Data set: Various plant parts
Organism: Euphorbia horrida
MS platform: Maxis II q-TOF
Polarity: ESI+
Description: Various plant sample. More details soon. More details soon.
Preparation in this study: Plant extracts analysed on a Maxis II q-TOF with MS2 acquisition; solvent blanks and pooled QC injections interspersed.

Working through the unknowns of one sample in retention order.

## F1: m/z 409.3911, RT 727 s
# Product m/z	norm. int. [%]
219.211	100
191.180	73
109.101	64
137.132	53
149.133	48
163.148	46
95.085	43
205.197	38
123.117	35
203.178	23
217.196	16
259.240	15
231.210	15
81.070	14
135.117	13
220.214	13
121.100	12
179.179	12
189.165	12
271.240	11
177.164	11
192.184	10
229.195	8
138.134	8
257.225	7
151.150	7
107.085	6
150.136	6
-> By mass alone: 151.150 C11H19+, 135.117 C10H15+, 81.070 C6H9+. Formula: undetermined. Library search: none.

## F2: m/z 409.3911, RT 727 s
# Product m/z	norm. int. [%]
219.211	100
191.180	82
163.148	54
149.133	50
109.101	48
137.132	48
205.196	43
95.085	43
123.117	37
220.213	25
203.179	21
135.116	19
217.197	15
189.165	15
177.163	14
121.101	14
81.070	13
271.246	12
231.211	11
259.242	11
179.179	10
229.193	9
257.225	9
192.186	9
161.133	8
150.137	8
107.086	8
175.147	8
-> By mass alone: 163.148 C12H19+, 107.086 C8H11+. Tentative formulas, best first: C24H49N4O+, score 0.12. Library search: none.

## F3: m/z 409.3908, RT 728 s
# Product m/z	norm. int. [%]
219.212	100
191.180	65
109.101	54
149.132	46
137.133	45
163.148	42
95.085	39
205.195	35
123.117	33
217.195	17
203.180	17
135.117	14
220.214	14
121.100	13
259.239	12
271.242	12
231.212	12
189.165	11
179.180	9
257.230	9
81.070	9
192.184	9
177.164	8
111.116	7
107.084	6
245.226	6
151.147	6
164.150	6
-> By mass alone: 111.116 C8H15+, 81.070 C6H9+. Formula: undetermined. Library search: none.

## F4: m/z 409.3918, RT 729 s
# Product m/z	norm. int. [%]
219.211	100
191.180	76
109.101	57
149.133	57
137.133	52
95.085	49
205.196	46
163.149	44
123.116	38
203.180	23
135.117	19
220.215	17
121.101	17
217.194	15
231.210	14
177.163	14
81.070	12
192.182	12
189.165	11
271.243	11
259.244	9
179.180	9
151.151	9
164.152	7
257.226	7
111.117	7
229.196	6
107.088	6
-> By mass alone: 163.149 C12H19+, 111.117 C8H15+, 81.070 C6H9+. Formula: undetermined. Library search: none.

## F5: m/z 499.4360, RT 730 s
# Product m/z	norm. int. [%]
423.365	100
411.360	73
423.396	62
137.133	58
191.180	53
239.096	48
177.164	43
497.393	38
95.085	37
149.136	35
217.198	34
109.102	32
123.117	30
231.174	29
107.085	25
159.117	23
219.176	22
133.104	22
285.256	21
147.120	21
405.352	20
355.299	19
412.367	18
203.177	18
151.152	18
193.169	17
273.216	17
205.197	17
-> By mass alone: 137.133 C10H17+, 109.102 C8H13+. Formula: undetermined. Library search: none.

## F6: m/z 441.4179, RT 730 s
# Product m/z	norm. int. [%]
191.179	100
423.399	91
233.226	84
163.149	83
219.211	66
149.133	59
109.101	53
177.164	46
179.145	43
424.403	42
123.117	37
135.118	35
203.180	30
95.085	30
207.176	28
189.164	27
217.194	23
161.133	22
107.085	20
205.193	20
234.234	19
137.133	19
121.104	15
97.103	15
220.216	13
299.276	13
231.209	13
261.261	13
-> By mass alone: 163.149 C12H19+, 137.133 C10H17+, 135.118 C10H15+, 123.117 C9H15+, 97.103 C7H13+. Formula: undetermined. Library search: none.

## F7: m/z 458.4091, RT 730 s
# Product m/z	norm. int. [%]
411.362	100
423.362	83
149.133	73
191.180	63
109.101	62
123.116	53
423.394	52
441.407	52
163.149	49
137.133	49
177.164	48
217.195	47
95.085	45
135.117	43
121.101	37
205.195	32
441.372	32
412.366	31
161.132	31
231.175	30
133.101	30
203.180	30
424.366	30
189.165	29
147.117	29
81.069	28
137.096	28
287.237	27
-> By mass alone: 163.149 C12H19+. Tentative formulas, best first: C29H52N3O+, score 0.19. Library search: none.

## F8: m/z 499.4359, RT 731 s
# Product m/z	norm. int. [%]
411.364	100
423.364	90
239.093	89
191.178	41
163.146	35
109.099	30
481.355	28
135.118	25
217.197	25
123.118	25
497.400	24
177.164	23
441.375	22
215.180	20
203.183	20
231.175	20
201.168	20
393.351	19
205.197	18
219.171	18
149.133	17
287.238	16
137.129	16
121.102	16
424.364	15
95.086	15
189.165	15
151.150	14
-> By mass alone: 151.150 C11H19+, 135.118 C10H15+, 123.118 C9H15+, 121.102 C9H13+, 95.086 C7H11+. Formula: undetermined. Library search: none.

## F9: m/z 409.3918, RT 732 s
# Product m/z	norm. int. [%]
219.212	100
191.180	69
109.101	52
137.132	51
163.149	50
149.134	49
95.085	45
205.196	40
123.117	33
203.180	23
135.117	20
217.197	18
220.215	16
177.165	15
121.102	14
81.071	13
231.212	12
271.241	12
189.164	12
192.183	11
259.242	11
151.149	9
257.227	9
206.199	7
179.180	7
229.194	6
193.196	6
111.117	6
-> By mass alone: 163.149 C12H19+, 151.149 C11H19+, 121.102 C9H13+, 111.117 C8H15+, 81.071 C6H9+. Formula: undetermined. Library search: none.

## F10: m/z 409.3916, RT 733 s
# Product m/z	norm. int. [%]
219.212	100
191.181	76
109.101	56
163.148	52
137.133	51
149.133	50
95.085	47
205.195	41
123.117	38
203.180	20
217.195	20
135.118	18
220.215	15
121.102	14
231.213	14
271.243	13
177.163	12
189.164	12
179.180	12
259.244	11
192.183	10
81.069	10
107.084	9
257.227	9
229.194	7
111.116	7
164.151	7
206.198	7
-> By mass alone: 163.148 C12H19+, 135.118 C10H15+, 121.102 C9H13+, 111.116 C8H15+. Formula: undetermined. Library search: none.

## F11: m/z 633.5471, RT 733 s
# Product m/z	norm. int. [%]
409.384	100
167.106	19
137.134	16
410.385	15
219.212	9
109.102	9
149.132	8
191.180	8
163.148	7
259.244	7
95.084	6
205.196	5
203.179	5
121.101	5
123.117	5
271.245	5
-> By mass alone: 137.134 C10H17+, 109.102 C8H13+. Formula: undetermined. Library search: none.

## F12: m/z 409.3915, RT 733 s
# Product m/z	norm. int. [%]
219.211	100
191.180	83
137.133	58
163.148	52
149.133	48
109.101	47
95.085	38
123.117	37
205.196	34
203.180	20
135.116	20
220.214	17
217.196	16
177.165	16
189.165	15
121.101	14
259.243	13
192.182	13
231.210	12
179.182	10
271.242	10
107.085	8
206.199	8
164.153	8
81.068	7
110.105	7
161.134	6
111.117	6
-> By mass alone: 111.117 C8H15+. Formula: undetermined. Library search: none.

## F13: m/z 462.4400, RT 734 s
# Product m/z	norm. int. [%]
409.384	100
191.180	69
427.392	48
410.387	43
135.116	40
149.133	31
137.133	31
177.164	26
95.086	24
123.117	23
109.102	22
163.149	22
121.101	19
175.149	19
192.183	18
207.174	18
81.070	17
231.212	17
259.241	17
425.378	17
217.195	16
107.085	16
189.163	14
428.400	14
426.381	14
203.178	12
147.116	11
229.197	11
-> By mass alone: 163.149 C12H19+, 137.133 C10H17+, 109.102 C8H13+, 95.086 C7H11+. Formula: undetermined. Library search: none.

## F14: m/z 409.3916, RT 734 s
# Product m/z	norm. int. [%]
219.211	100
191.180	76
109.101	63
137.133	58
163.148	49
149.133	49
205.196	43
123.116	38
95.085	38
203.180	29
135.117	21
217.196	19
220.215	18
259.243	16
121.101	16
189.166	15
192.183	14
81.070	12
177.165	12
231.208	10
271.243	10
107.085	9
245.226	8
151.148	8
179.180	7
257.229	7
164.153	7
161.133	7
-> By mass alone: 163.148 C12H19+, 121.101 C9H13+. Formula: undetermined. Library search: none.

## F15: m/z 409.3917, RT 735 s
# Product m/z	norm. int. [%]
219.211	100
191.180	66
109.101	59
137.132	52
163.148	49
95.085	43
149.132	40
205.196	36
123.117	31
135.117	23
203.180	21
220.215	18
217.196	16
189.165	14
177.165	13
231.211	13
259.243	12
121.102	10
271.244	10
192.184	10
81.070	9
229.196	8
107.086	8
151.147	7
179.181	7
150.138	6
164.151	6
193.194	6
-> By mass alone: 163.148 C12H19+, 121.102 C9H13+, 107.086 C8H11+. Formula: undetermined. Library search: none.

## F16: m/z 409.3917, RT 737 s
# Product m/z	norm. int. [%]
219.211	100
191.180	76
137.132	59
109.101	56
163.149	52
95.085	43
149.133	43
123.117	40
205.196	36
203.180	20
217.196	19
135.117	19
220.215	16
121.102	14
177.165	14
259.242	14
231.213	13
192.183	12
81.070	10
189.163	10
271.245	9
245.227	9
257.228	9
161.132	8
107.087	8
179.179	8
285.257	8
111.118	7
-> By mass alone: 163.149 C12H19+, 121.102 C9H13+, 111.118 C8H15+, 107.087 C8H11+. Formula: undetermined. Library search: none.

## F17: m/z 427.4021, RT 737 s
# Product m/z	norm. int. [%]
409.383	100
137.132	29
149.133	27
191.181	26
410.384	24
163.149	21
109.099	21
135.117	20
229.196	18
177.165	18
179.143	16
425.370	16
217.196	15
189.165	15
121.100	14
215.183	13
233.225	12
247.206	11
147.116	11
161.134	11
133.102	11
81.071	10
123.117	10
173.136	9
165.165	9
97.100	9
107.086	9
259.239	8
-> By mass alone: 165.165 C12H21+, 163.149 C12H19+, 135.117 C10H15+, 123.117 C9H15+, 107.086 C8H11+, 97.100 C7H13+, 81.071 C6H9+. Formula: undetermined. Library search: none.

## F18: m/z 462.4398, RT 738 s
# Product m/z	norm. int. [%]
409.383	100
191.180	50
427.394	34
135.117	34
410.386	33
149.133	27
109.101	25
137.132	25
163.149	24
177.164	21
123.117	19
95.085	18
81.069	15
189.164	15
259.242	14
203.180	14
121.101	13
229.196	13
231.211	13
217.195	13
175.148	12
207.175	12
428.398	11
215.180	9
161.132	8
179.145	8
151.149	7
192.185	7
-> By mass alone: 163.149 C12H19+, 151.149 C11H19+, 135.117 C10H15+. Formula: undetermined. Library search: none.

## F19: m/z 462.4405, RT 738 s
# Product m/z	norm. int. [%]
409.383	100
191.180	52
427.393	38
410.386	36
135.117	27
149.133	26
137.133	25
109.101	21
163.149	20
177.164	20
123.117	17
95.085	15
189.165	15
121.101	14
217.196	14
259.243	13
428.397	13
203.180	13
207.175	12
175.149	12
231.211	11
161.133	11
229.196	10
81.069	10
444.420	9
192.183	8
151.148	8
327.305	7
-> By mass alone: 163.149 C12H19+, 121.101 C9H13+. Formula: undetermined. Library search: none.
